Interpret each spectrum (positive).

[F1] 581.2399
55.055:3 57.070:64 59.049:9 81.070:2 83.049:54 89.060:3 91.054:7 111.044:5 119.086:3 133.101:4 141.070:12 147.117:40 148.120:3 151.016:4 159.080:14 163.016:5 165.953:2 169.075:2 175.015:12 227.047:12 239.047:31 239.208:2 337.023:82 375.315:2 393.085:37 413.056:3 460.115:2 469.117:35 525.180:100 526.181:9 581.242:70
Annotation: Low-mass fragments fit 147.117 C11H15+, 141.070 C11H9+, 91.054 C7H7+, 83.049 C5H7O+, 59.049 C3H7O+, 57.070 C4H9+. Retention time: 8.1 min.

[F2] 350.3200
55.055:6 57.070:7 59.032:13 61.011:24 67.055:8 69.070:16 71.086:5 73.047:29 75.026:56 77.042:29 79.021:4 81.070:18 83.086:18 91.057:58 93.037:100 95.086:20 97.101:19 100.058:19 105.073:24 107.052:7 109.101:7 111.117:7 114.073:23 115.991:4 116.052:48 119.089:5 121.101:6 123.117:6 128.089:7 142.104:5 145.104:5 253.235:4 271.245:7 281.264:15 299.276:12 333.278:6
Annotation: Low-mass fragments fit 123.117 C9H15+, 121.101 C9H13+, 111.117 C8H15+, 109.101 C8H13+, 97.101 C7H13+, 95.086 C7H11+, 83.086 C6H11+, 81.070 C6H9+, 71.086 C5H11+, 69.070 C5H9+, 67.055 C5H7+, 57.070 C4H9+, 55.055 C4H7+. Retention time: 8.4 min.

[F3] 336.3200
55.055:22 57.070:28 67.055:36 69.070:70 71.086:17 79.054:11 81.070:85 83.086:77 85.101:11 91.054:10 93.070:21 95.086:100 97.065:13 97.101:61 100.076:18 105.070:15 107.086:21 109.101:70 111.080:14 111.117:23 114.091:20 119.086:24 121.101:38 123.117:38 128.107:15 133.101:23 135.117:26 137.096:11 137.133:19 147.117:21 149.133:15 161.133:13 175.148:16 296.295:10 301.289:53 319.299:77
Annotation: Low-mass fragments fit 135.117 C10H15+, 133.101 C10H13+, 123.117 C9H15+, 121.101 C9H13+, 119.086 C9H11+, 114.091 C6H12NO+, 111.117 C8H15+, 111.080 C7H11O+, 109.101 C8H13+, 107.086 C8H11+, 105.070 C8H9+, 97.101 C7H13+, 97.065 C6H9O+, 95.086 C7H11+, 93.070 C7H9+, 91.054 C7H7+, 85.101 C6H13+, 83.086 C6H11+, 81.070 C6H9+, 79.054 C6H7+, 71.086 C5H11+, 69.070 C5H9+, 67.055 C5H7+, 57.070 C4H9+, 55.055 C4H7+. Retention time: 8.4 min.

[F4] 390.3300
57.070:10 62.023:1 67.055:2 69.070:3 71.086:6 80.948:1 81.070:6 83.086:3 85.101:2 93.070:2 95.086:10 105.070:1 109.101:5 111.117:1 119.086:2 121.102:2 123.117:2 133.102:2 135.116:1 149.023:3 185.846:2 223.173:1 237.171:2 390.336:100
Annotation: Low-mass fragments fit 133.102 C10H13+, 123.117 C9H15+, 121.102 C9H13+, 119.086 C9H11+, 111.117 C8H15+, 109.101 C8H13+, 105.070 C8H9+, 95.086 C7H11+, 93.070 C7H9+, 85.101 C6H13+, 83.086 C6H11+, 81.070 C6H9+, 71.086 C5H11+, 69.070 C5H9+, 67.055 C5H7+, 57.070 C4H9+. Retention time: 8.4 min.

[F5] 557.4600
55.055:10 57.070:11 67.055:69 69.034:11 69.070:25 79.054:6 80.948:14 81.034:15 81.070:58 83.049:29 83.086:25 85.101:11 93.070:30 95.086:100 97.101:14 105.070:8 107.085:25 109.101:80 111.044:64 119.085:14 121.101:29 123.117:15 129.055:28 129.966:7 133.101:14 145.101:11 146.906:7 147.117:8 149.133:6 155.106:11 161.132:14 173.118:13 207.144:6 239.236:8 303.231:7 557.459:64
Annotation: Formula candidates: C33H65O4S+ (score 0.85, explains 97%). The first would be C33H64O4S as [M+H]+. If C33H65O4S+: fragments: 303.231 C20H31O2+, 239.236 C16H31O+, 173.118 C9H17O3+, 161.132 C12H17+, 155.106 C9H15O2+, 149.133 C11H17+, 147.117 C11H15+, 145.101 C11H13+, 133.101 C10H13+, 129.055 C6H9O3+, 123.117 C9H15+, 121.101 C9H13+, 119.085 C9H11+, 111.044 C6H7O2+, 109.101 C8H13+, 107.085 C8H11+, 105.070 C8H9+, 97.101 C7H13+, 95.086 C7H11+, 93.070 C7H9+, 85.101 C6H13+, 83.086 C6H11+, 83.049 C5H7O+, 81.070 C6H9+, 81.034 C5H5O+, 79.054 C6H7+, 69.070 C5H9+, 69.034 C4H5O+, 67.055 C5H7+, 57.070 C4H9+, 55.055 C4H7+. Retention time: 8.6 min.

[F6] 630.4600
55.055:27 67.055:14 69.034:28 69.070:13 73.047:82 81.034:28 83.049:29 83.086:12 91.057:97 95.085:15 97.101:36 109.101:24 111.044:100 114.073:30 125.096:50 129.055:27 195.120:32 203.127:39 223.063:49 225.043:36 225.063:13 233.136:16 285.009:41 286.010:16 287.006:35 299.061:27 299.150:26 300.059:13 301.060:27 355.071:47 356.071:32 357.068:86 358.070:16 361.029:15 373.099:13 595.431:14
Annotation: Low-mass fragments fit 129.055 C6H9O3+, 111.044 C6H7O2+, 109.101 C8H13+, 97.101 C7H13+, 95.085 C7H11+, 83.086 C6H11+, 83.049 C5H7O+, 81.034 C5H5O+, 69.070 C5H9+, 69.034 C4H5O+, 67.055 C5H7+, 55.055 C4H7+. Retention time: 8.9 min.

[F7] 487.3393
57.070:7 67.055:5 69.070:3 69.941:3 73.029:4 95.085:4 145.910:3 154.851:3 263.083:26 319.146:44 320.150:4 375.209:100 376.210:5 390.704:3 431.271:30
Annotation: Best ion formula, uncertain: C28H48NaO5+. Another ion of the same compound would help confirm this. Much of the strong signal is not assigned to this ion. Retention time: 9.3 min.

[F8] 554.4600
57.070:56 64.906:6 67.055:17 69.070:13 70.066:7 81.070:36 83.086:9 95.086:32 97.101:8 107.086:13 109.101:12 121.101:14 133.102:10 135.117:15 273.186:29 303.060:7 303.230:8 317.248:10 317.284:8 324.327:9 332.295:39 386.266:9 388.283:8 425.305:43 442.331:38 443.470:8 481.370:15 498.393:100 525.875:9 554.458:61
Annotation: Low-mass fragments fit 135.117 C10H15+, 121.101 C9H13+, 109.101 C8H13+, 107.086 C8H11+, 97.101 C7H13+, 95.086 C7H11+, 83.086 C6H11+, 81.070 C6H9+, 70.066 C4H8N+, 69.070 C5H9+, 67.055 C5H7+, 57.070 C4H9+. Retention time: 9.3 min.

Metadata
Source: Mus musculus
Instrument: Q Exactive
Study design: Mouse serum metabolomics comparing sleep-deprived mice with controls. Serum was collected at necropsy and analysed by untargeted LC-MS/MS in positive mode.
Method: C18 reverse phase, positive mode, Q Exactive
Treatment: sleep deprivation
Material: serum
Extract: methanol-water (4:1)
Strain: C57BL/6N
Dataset: ONR Primary - plasma
MassIVE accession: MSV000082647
